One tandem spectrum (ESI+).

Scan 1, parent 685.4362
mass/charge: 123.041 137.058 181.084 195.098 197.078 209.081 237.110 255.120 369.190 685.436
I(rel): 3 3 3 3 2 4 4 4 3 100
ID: Tentative composition C42H63NaO4P+. This ion alone may not settle the call. tR 654 s.

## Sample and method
MS platform: maXis
Study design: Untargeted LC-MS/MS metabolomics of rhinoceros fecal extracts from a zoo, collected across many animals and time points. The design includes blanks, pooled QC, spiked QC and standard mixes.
Sample: method: C18 UHPLC, Bruker maXis QTOF, positive mode; run type: blank
Project: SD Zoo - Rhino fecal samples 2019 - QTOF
